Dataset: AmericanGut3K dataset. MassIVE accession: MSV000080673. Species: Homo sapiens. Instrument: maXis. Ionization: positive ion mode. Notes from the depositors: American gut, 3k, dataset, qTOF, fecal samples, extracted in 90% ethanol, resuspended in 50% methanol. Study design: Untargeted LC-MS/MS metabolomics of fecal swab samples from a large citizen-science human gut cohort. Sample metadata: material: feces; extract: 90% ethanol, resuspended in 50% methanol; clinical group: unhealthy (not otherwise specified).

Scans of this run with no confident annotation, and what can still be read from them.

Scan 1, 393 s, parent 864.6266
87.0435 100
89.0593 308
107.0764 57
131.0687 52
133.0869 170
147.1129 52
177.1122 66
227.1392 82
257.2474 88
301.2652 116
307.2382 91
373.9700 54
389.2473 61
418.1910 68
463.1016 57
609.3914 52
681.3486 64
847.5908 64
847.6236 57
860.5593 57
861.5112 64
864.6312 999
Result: Small ions: 89.0593 C4H9O2+, 87.0435 C4H7O2+. Commonly read as 89.0593 (polyethylene glycol unit), though other structures fit.

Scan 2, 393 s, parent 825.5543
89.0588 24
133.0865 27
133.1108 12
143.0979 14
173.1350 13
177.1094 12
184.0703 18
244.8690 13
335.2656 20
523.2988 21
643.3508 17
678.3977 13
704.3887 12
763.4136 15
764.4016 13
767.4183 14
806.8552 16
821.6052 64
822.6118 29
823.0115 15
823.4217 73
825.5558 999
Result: Ion formula probably C40H82NaO15+. Another ion of the same compound would help confirm this.

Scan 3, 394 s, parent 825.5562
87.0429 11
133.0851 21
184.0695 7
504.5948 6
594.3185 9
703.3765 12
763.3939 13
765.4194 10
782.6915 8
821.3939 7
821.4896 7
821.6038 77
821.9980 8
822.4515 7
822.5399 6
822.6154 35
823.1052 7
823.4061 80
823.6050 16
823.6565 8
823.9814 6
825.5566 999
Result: Ion formula probably C40H82NaO15+. Another ion of the same compound would help confirm this.

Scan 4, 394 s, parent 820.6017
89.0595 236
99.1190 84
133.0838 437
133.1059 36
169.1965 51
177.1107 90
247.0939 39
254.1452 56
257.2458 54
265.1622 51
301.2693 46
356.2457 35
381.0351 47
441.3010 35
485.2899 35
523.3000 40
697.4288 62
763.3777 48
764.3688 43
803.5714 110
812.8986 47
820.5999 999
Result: C40H86NO15+; most likely C40H82O15 as [M+NH4]+. No structure assigned.

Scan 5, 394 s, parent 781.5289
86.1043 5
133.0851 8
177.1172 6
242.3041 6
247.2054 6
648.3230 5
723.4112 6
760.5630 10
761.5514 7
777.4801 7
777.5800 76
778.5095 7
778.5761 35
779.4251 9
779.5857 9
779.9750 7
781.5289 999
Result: Ion formula probably C38H78NaO14+. Another ion of the same compound would help confirm this.

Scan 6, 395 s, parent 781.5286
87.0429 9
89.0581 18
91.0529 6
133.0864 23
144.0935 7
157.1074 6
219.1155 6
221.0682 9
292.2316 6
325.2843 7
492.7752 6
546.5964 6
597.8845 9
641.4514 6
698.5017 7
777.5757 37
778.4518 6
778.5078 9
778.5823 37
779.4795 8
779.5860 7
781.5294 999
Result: Ion formula probably C38H78NaO14+. Another ion of the same compound would help confirm this.

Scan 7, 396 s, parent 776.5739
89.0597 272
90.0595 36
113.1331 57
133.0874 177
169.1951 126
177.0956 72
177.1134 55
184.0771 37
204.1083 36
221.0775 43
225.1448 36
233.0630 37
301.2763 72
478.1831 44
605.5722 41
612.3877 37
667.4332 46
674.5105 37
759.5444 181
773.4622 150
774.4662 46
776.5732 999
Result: Ion formula probably C38H82NO14+.
Peak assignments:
  89.0597: C4H9O2+
  113.1331: C8H17+
  169.1951: C12H25+
  301.2763: C21H35N+•
  759.5444: C38H79O14+ (NH3 lost)
  776.5732: precursor

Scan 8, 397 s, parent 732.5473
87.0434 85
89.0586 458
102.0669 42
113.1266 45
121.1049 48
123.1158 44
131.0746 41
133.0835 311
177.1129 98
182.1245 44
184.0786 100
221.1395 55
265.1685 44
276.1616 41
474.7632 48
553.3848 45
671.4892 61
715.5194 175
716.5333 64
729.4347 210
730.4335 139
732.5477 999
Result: C36H78NO13+; most likely C36H74O13 as [M+NH4]+. No structure assigned.

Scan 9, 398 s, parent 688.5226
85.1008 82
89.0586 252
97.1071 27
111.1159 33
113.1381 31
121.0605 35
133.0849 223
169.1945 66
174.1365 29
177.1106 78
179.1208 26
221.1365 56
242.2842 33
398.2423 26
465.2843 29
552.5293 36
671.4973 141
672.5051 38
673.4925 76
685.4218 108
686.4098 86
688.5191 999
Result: C34H74NO12+; most likely C34H70O12 as [M+NH4]+. No structure assigned.
Chance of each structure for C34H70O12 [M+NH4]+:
  CCCCCCCCCCCCOCCOCCOCCOCCOCCOCCOCCOCCOCCOCCOCCO: 0.21
  not listed: 0.79
Peak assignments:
  85.1008: C6H13+
  89.0586: C4H9O2+
  111.1159: C8H15+
  133.0849: C6H13O3+
  169.1945: C12H25+
  221.1365: C10H21O5+
  242.2842: C16H36N+
  688.5191: precursor

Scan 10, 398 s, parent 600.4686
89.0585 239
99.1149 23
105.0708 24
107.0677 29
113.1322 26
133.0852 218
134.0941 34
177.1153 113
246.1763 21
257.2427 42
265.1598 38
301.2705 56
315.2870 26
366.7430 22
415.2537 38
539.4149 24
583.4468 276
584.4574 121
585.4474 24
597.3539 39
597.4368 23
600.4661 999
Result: The ion is C30H66NO10+. Class: Organooxygen compounds.
Peak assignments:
  89.0585: C4H9O2+
  113.1322: C8H17+
  133.0852: C6H13O3+
  265.1598: C19H21O+
  315.2870: C19H39O3+
  415.2537: C18H39O10+
  539.4149: C28H59O9+ (C2H7NO lost)
  600.4661: precursor

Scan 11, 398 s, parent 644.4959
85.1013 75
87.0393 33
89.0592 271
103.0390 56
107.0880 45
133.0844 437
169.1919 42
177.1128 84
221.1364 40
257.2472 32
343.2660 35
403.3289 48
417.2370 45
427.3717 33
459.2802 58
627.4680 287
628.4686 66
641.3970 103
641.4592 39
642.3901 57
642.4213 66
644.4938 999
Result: Ion formula probably C32H70NO11+.

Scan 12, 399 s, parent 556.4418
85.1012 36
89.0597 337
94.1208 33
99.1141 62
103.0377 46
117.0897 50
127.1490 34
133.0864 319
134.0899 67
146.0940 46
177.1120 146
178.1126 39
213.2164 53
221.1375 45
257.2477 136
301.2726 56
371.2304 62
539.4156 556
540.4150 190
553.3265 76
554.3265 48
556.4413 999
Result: [M+NH4]+ of C28H58O9; a weak lead is Octaethylene glycol monododecyl ether, CCCCCCCCCCCCOCCOCCOCCOCCOCCOCCOCCOCCO or something close to it.
Chance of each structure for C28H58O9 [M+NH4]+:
  Octaethylene glycol monododecyl ether, CCCCCCCCCCCCOCCOCCOCCOCCOCCOCCOCCOCCO: 0.61
  not listed: 0.39
Peak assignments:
  85.1012: C6H13+
  89.0597: C4H9O2+
  133.0864: C6H13O3+
  221.1375: C10H21O5+
  257.2477: C16H33O2+
  301.2726: C18H37O3+
  539.4156: C28H59O9+ (NH3 lost)
  556.4413: precursor

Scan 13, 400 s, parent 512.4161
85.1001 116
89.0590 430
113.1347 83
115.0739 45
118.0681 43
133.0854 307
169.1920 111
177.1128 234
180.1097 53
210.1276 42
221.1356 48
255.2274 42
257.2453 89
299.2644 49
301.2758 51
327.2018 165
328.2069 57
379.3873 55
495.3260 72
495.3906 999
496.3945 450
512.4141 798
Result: [M+NH4]+ of C26H54O8; a weak lead is Dodecylheptaglycol, CCCCCCCCCCCCOCCOCCOCCOCCOCCOCCOCCO or something close to it. Class: Organooxygen compounds.
Chance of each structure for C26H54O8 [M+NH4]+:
  Dodecylheptaglycol, CCCCCCCCCCCCOCCOCCOCCOCCOCCOCCOCCO: 0.66
  not listed: 0.34
Peak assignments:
  85.1001: C6H13+
  89.0590: C4H9O2+
  133.0854: C6H13O3+
  257.2453: C16H33O2+
  327.2018: C14H31O8+
  495.3906: C26H55O8+ (NH3 lost)
  512.4141: precursor

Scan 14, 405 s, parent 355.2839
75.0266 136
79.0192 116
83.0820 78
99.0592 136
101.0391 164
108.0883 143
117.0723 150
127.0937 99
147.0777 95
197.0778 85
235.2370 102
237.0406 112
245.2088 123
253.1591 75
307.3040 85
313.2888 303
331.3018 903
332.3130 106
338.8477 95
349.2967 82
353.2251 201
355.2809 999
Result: The ion is C21H39O4+. This scan alone may not settle the call. Much of the strong signal is not assigned to this ion.

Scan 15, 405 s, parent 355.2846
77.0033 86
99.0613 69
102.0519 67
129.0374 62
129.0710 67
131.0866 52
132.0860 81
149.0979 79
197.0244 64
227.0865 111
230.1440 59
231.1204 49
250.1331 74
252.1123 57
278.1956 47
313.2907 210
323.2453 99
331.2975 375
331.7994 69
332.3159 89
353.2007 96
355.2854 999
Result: The ion is C21H39O4+. This scan alone may not settle the call.

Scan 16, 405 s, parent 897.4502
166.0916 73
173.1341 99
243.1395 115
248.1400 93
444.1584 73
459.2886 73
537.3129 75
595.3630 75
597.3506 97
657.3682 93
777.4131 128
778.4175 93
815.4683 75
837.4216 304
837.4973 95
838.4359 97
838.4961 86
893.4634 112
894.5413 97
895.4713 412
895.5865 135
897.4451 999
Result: Ion formula probably C43H70NaO18+. This scan alone may not settle the call.

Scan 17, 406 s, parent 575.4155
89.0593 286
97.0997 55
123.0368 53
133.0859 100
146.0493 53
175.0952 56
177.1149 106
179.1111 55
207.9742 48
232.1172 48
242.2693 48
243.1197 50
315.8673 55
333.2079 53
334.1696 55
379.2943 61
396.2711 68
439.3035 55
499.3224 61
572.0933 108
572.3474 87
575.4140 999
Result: Small ions: 133.0859 C6H13O3+, 89.0593 C4H9O2+. Commonly read as 133.0859 (polyethylene glycol unit), 89.0593 (polyethylene glycol unit), though other structures fit.

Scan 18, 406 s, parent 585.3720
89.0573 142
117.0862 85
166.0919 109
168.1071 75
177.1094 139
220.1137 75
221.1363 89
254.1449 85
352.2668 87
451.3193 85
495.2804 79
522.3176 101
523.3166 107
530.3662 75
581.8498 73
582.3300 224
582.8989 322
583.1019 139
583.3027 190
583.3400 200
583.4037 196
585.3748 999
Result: Unknown.

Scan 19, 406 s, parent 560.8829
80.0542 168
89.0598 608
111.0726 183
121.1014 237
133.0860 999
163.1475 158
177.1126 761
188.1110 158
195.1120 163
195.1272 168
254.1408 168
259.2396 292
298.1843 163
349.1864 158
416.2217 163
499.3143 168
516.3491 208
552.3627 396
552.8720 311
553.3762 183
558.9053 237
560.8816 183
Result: Small ions: 163.1475 C12H19+, 133.0860 C6H13O3+, 121.1014 C9H13+, 89.0598 C4H9O2+. Commonly read as 133.0860 (polyethylene glycol unit), 89.0598 (polyethylene glycol unit), though other structures fit.

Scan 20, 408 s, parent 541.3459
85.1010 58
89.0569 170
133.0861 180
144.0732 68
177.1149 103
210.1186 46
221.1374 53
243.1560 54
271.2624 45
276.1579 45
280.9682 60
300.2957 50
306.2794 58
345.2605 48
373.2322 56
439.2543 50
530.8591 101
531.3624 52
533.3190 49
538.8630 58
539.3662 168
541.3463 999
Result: Small ions: 133.0861 C6H13O3+, 85.1010 C6H13+. Commonly read as 133.0861 (polyethylene glycol unit), though other structures fit.

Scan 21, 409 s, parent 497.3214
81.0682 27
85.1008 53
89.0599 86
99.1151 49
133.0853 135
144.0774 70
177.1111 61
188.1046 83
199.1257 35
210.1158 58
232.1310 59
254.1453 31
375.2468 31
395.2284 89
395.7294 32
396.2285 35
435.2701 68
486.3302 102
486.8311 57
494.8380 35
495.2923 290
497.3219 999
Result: Small ions: 89.0599 C4H9O2+, 85.1008 C6H13+. Commonly read as 89.0599 (polyethylene glycol unit), though other structures fit.

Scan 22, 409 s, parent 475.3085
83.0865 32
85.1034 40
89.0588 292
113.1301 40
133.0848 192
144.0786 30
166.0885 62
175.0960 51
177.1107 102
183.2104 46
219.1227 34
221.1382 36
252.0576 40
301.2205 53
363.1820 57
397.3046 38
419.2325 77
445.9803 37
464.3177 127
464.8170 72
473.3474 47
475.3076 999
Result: Ion formula probably C25H47O6S+.
Chance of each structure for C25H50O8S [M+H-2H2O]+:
  CC(=O)SCCCCCCCCCCCOCCOCCOCCOCCOCCOCCO: 0.13
  not listed: 0.87
Peak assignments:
  175.0960: C8H15O4+
  183.2104: C13H27+
  219.1227: C10H19O5+
  301.2205: C17H33O2S+
  363.1820: C17H31O6S+
  475.3076: precursor
